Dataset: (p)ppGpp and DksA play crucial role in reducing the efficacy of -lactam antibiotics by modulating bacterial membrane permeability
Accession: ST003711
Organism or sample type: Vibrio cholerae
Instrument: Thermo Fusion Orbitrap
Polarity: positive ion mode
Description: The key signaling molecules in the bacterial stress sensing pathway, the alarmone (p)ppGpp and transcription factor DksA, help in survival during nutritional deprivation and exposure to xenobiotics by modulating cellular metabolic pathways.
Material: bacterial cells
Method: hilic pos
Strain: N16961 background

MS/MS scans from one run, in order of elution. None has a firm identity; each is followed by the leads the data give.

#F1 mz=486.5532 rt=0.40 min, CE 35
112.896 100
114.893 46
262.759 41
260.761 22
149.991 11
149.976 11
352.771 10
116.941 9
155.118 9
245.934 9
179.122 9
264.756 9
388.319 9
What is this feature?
Reads as inorganic or metal-containing ion. (p = 0.80)

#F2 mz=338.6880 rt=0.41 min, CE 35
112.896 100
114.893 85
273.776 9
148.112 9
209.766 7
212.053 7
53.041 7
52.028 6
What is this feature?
Reads as inorganic or metal-containing ion. This scan alone may not settle the call. (p = 0.78)

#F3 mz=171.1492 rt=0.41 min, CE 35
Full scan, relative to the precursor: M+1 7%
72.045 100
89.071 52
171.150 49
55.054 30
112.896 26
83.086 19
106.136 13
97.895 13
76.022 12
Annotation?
Tentatively 3-Cyclohexyl-1,1-dimethylurea, CN(C)C(=O)NC1CCCCC1 (C9H18N2O, [M+H]+). (p = 0.59).
Chance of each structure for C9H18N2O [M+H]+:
  3-Cyclohexyl-1,1-dimethylurea, CN(C)C(=O)NC1CCCCC1, p=59%
  N,N,4,4,6-pentamethyl-5,6-dihydro-1,3-oxazin-2-amine, CC1CC(C)(C)N=C(N(C)C)O1, p=5%
  not listed, p=36%
Peak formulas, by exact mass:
  55.054 C4H7+
  72.045 C3H6NO+ (C6H13N lost)
  83.086 C6H11+ (C3H8N2O lost)
  89.071 C3H9N2O+ (C6H10 lost)
  171.150 C9H19N2O+ precursor

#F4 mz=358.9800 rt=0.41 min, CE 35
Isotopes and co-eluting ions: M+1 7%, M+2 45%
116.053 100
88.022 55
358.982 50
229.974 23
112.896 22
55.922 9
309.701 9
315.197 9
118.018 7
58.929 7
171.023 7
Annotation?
Reads as aluminium adduct ion (AlC15H8O7S+). (p = 0.62)

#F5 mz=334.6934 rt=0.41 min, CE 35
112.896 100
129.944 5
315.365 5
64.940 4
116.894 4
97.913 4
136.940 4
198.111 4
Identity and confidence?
Reads as inorganic or metal-containing ion. (p = 0.65)

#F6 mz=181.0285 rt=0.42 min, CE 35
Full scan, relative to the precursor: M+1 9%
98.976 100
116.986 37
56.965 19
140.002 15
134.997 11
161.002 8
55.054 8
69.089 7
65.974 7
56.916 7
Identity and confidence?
Reads as inorganic or metal-containing ion. (p = 0.80)

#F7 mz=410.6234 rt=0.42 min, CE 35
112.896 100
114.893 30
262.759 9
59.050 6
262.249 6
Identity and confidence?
Reads as inorganic or metal-containing ion. This scan alone may not settle the call. (p = 0.78)

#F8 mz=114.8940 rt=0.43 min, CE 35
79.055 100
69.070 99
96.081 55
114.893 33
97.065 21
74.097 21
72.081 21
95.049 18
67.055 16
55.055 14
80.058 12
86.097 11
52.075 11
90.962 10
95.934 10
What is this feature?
Unknown.

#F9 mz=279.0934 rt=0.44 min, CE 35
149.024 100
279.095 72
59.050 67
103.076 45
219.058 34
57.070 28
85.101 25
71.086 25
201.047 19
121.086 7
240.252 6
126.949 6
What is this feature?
Best ion formula, uncertain: C18H16OP+. The spectrum may be mixed.

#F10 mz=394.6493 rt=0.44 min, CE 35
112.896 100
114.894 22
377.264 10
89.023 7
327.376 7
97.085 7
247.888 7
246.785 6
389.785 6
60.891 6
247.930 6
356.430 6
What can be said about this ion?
Reads as inorganic or metal-containing ion. (p = 0.80)

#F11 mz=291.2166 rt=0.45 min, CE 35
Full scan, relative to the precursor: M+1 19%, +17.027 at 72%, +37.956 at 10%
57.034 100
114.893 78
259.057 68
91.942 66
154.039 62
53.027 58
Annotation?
Best ion formula, uncertain: C15H31O5+. Some main peaks are unassigned, so the spectrum may be mixed.

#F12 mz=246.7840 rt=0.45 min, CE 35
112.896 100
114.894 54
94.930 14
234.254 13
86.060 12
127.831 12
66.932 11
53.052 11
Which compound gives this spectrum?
Reads as inorganic or metal-containing ion. This scan alone may not settle the call. (p = 0.78)

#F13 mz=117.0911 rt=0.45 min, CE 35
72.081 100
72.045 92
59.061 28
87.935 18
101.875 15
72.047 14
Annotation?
Best ion formula, uncertain: C6H13O2+. May be an in-source fragment. Some main peaks are unassigned, so the spectrum may be mixed. The spectrum may be mixed.

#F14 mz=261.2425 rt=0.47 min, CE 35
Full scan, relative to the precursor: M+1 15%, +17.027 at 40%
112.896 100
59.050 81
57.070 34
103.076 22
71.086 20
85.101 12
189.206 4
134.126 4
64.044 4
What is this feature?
Likely formula C15H32O3 ([M+H]+, ion C15H33O3+). Class: Organooxygen compounds. (p = 0.96).
Chance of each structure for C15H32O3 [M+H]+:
  1-[2-(2-methoxyethoxy)ethoxy]decane, CCCCCCCCCCOCCOCCOC, p=45%
  not listed, p=55%
Peak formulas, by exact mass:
  57.070 C4H9+
  59.050 C3H7O+
  71.086 C5H11+
  85.101 C6H13+
  103.076 C5H11O2+

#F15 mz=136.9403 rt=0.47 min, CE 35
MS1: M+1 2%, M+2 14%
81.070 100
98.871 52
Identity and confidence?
Reads as inorganic or metal-containing ion. This scan alone may not settle the call. (p = 0.78)
